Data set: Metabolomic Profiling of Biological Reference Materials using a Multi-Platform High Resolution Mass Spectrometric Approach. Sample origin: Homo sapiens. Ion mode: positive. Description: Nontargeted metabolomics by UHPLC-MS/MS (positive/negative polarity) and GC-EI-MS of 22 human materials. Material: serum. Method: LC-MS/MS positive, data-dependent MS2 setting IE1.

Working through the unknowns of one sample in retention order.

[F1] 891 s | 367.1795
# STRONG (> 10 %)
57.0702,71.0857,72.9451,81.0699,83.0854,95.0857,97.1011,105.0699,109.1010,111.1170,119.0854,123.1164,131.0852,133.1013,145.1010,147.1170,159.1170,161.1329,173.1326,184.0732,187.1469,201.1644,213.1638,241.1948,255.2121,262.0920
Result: By mass alone: 173.1326 C13H17+, 161.1329 C12H17+, 159.1170 C12H15+, 147.1170 C11H15+, 145.1010 C11H13+, 133.1013 C10H13+, 131.0852 C10H11+, 123.1164 C9H15+, 119.0854 C9H11+, 111.1170 C8H15+, 109.1010 C8H13+, 105.0699 C8H9+, 97.1011 C7H13+, 95.0857 C7H11+, 83.0854 C6H11+, 81.0699 C6H9+, 71.0857 C5H11+, 57.0702 C4H9+.

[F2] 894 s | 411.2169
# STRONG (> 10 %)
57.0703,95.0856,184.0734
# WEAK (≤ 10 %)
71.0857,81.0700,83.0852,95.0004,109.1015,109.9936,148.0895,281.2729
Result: By mass alone: 109.1015 C8H13+, 95.0856 C7H11+, 83.0852 C6H11+, 81.0700 C6H9+, 71.0857 C5H11+, 57.0703 C4H9+.

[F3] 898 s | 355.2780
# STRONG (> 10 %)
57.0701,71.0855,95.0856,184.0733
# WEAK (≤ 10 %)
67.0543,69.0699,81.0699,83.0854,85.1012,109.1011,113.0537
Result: By mass alone: 109.1011 C8H13+, 95.0856 C7H11+, 85.1012 C6H13+, 83.0854 C6H11+, 81.0699 C6H9+, 71.0855 C5H11+, 57.0701 C4H9+.

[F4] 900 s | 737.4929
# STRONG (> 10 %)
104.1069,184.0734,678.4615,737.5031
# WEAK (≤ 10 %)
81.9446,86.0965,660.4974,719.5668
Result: By mass alone: 104.1069 C5H14NO+, 86.0965 C5H12N+.

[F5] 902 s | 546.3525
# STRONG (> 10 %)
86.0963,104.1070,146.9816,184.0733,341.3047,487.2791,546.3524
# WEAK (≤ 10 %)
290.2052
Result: Ion C26H54NNaO7P+, likely [M+Na]+ of C26H54NO7P; structure open. Class: Glycerophospholipids. (p = 0.96).
Fragment ions: m/z 86.0963 C5H12N+ | m/z 104.1070 C5H14NO+ | m/z 146.9816 C2H5NaO4P+ | m/z 341.3047 C21H41O3+ | m/z 487.2791 C23H45NaO7P+ (C3H9N lost) | m/z 546.3524 precursor

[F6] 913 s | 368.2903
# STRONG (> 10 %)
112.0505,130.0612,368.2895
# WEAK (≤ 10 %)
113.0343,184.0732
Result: Formula candidates: C20H38N3O3+ 0.82. Top candidate: [M+H]+ of C20H37N3O3. Assuming C20H38N3O3+: assigned ions: 130.0612 C4H8N3O2+, 113.0343 C4H5N2O2+, 112.0505 C4H6N3O+.

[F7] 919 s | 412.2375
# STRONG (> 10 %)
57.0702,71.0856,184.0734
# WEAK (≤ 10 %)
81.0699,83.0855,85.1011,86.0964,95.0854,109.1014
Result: By mass alone: 95.0854 C7H11+, 85.1011 C6H13+, 81.0699 C6H9+, 71.0856 C5H11+, 57.0702 C4H9+.

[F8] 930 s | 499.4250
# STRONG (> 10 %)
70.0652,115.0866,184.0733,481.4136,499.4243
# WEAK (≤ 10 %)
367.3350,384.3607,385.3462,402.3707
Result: By mass alone: 115.0866 C5H11N2O+, 70.0652 C4H8N+.

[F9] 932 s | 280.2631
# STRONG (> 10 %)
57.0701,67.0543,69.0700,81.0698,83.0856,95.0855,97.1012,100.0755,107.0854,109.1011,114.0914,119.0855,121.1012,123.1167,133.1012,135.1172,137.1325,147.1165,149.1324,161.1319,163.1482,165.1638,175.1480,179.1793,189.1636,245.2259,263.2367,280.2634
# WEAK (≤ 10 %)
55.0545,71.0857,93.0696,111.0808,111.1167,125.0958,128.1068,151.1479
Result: A weak lead: FA 18:2 amide, C18H33NO, [M+H]+. (p = 0.62).
Fragment ions: m/z 55.0545 C4H7+ | m/z 57.0701 C4H9+ | m/z 67.0543 C5H7+ | m/z 69.0700 C5H9+ | m/z 71.0857 C5H11+ | m/z 81.0698 C6H9+ | m/z 83.0856 C6H11+ | m/z 93.0696 C7H9+ | m/z 95.0855 C7H11+ | m/z 97.1012 C7H13+ | m/z 100.0755 C5H10NO+ | m/z 107.0854 C8H11+ | m/z 109.1011 C8H13+ | m/z 111.0808 C7H11O+ | m/z 111.1167 C8H15+ | m/z 114.0914 C6H12NO+ | m/z 119.0855 C9H11+ | m/z 121.1012 C9H13+ | m/z 123.1167 C9H15+ | m/z 125.0958 C8H13O+ | m/z 128.1068 C7H14NO+ | m/z 133.1012 C10H13+ | m/z 135.1172 C10H15+ | m/z 137.1325 C10H17+ | m/z 147.1165 C11H15+ | m/z 149.1324 C11H17+ | m/z 151.1479 C11H19+ | m/z 163.1482 C12H19+ | m/z 165.1638 C12H21+ | m/z 179.1793 C13H23+ | m/z 245.2259 C18H29+ (H2O + NH3 lost) | m/z 263.2367 C18H31O+ (NH3 lost) | m/z 280.2634 precursor

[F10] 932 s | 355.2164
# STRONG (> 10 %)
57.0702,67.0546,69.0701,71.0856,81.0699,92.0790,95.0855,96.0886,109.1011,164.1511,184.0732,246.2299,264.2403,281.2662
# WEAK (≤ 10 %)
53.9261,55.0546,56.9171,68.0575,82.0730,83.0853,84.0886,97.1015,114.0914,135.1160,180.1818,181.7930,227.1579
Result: By mass alone: 114.0914 C6H12NO+, 109.1011 C8H13+, 97.1015 C7H13+, 95.0855 C7H11+, 83.0853 C6H11+, 81.0699 C6H9+, 71.0856 C5H11+, 69.0701 C5H9+, 67.0546 C5H7+, 57.0702 C4H9+, 55.0546 C4H7+.

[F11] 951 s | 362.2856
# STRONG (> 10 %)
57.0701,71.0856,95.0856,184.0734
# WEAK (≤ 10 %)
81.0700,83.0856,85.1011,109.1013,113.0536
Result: By mass alone: 95.0856 C7H11+, 85.1011 C6H13+, 81.0700 C6H9+, 71.0856 C5H11+, 57.0701 C4H9+.

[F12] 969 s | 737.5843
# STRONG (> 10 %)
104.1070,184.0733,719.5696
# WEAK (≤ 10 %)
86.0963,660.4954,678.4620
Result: By mass alone: 104.1070 C5H14NO+, 86.0963 C5H12N+.

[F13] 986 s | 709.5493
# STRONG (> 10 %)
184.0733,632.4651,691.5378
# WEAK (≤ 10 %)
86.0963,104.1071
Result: A weak lead: PC 29:0, C37H74NO8P, [M+NH4]+. (p = 0.54).
Fragment ions: m/z 86.0963 C5H12N+ | m/z 104.1071 C5H14NO+ | m/z 184.0733 C5H15NO4P+ | m/z 632.4651 C34H67NO7P+ (C3H11NO lost) | m/z 691.5378 C37H76N2O7P+ (H2O lost)

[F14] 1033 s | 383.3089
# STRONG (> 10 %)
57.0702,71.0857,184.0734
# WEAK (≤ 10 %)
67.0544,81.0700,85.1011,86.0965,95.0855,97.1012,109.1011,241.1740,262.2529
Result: By mass alone: 95.0855 C7H11+, 85.1011 C6H13+, 71.0857 C5H11+, 57.0702 C4H9+.

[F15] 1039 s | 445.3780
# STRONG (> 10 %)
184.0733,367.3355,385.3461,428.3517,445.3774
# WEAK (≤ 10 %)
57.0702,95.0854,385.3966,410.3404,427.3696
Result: Neutral losses: NH3 to 428.3517. By mass alone: 95.0854 C7H11+.

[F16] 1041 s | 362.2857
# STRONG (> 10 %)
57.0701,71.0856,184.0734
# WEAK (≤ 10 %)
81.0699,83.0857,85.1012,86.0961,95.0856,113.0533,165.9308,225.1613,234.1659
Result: By mass alone: 95.0856 C7H11+, 86.0961 C5H12N+, 85.1012 C6H13+, 83.0857 C6H11+, 71.0856 C5H11+, 57.0701 C4H9+.
